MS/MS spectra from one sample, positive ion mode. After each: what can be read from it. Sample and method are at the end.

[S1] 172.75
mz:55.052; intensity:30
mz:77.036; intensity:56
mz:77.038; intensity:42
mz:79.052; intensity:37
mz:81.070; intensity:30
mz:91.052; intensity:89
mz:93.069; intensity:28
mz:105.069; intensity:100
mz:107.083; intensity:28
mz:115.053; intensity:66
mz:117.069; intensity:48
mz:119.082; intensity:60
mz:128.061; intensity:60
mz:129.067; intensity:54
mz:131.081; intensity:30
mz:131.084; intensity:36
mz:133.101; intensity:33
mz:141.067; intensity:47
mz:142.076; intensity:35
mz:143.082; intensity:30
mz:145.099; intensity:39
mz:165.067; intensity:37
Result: Formula: undetermined. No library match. RT 24.0 min.

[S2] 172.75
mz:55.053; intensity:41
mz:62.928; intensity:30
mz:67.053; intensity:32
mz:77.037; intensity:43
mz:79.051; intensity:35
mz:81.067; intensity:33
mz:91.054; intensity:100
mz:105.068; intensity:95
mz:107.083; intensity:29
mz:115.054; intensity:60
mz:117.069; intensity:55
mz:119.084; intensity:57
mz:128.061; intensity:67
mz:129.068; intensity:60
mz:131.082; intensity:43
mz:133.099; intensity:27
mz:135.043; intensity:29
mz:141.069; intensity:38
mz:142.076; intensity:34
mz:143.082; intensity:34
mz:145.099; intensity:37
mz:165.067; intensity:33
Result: Formula: undetermined. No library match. RT 24.0 min.

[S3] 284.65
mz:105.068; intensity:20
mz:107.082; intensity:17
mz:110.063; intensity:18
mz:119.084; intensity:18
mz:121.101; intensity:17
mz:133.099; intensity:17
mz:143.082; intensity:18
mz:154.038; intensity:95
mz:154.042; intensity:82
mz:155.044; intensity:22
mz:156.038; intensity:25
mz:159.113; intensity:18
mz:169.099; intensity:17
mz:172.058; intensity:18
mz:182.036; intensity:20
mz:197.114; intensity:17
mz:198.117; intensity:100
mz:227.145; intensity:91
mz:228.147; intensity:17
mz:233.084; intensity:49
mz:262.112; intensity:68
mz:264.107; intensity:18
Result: Formula: undetermined. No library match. RT 24.0 min.

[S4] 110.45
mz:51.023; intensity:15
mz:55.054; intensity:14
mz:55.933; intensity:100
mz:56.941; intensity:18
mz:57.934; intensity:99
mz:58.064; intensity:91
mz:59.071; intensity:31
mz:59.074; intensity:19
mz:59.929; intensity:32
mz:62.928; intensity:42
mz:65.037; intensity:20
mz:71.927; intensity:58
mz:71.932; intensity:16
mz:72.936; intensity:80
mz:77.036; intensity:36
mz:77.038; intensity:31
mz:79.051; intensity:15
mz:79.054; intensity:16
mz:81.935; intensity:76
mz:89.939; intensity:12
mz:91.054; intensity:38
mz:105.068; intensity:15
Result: Formula: undetermined. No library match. RT 24.0 min.

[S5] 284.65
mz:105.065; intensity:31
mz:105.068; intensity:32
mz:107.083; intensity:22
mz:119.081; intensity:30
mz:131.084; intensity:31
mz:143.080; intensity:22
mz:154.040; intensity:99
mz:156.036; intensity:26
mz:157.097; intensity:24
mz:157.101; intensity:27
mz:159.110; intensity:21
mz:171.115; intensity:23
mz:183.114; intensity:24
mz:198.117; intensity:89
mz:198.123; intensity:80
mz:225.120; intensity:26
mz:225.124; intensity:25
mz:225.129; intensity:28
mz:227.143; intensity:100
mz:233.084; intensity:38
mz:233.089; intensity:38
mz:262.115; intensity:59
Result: Formula: undetermined. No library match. RT 24.0 min.

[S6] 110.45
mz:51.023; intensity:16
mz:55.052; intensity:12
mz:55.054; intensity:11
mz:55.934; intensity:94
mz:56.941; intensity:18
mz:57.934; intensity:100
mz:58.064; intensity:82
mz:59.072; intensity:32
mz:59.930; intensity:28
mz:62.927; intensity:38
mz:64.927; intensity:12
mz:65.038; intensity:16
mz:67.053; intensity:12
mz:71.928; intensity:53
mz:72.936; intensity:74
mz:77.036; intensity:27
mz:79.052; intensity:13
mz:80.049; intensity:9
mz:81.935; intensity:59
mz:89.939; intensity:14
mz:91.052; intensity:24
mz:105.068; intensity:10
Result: Formula: undetermined. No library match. RT 24.0 min.

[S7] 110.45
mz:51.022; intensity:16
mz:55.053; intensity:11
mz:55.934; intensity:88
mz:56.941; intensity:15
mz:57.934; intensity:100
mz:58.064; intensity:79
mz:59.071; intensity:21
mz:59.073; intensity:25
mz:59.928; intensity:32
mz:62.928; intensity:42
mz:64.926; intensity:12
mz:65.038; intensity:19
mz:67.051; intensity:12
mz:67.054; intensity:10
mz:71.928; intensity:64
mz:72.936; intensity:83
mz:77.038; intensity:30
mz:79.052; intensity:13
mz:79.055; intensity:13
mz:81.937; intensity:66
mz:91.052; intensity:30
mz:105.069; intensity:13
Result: Formula: undetermined. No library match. RT 24.1 min.

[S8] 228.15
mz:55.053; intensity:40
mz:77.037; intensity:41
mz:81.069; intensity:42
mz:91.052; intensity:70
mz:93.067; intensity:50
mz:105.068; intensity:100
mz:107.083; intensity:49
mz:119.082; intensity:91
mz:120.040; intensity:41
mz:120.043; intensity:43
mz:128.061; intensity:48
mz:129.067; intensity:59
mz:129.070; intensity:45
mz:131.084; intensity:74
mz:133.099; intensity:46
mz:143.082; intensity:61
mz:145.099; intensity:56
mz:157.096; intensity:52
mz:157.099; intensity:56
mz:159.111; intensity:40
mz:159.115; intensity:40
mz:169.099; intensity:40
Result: By mass alone: 129.070 C10H9+. Formula: undetermined. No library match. RT 24.0 min.

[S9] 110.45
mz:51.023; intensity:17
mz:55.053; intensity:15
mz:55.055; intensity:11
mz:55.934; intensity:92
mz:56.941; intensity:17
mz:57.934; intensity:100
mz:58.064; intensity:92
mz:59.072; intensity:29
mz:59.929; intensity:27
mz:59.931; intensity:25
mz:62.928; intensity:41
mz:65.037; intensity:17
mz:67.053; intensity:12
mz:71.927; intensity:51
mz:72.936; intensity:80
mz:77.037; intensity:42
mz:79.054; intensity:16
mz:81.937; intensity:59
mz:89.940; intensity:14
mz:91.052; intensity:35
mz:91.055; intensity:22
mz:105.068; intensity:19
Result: Formula: undetermined. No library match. RT 24.0 min.

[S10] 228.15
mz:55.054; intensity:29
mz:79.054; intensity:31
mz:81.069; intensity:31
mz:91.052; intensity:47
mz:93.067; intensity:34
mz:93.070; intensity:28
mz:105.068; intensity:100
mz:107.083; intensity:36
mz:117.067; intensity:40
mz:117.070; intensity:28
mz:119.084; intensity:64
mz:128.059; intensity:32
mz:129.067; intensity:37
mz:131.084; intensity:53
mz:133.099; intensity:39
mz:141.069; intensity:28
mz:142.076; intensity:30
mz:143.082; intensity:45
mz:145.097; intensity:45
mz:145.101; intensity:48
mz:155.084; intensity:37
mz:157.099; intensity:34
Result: By mass alone: 117.070 C9H9+, 93.070 C7H9+, 55.054 C4H7+. Formula: undetermined. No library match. RT 24.0 min.

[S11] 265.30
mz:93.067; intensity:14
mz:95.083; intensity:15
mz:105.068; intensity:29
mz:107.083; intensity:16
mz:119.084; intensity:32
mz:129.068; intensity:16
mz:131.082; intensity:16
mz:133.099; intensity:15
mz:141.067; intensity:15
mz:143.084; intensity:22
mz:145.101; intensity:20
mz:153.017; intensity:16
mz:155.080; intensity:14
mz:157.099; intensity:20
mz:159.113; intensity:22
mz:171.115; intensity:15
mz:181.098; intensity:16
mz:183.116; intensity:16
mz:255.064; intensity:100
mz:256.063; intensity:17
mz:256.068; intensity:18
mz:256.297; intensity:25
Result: Formula: undetermined. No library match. RT 24.0 min.

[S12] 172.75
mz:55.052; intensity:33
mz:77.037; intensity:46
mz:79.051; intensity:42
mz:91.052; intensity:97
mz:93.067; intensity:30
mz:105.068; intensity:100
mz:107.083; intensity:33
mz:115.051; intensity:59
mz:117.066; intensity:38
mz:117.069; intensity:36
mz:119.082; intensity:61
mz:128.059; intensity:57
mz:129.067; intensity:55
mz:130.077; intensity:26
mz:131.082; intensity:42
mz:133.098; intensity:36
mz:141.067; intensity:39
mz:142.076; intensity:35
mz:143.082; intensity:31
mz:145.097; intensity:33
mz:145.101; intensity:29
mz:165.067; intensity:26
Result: Formula: undetermined. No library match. RT 24.0 min.

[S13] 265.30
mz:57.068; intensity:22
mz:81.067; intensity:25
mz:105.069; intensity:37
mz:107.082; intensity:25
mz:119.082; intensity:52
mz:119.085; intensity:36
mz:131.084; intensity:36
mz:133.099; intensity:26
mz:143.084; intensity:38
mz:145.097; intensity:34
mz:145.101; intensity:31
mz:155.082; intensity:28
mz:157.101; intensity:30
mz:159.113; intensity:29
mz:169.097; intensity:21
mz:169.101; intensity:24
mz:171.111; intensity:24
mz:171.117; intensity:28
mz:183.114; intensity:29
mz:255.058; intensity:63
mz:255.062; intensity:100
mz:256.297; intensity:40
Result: Formula: undetermined. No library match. RT 24.0 min.

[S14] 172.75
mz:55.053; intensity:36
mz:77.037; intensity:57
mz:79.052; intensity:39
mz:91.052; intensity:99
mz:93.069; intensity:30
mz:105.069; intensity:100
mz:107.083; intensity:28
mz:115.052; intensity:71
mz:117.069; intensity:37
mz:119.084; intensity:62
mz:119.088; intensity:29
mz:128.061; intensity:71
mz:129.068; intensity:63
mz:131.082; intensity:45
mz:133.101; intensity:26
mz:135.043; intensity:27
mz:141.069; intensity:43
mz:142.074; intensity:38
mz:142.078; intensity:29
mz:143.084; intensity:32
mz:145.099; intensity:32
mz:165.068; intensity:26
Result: Formula: undetermined. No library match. RT 24.0 min.

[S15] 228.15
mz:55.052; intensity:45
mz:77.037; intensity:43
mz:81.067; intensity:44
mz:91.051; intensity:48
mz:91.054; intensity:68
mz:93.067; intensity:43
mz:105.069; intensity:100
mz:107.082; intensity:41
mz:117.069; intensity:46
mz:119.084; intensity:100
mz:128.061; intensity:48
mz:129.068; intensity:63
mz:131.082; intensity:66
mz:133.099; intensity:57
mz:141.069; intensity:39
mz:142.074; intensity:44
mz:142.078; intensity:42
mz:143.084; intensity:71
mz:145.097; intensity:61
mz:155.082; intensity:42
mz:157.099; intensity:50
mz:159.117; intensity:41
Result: By mass alone: 159.117 C12H15+, 107.082 C3H11N2O2+. Formula: undetermined. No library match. RT 24.0 min.

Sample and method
Species named by the depositors: Water
Method: in-house method, reversed-phase LC-HRMS
Material: river water passive sampler extract
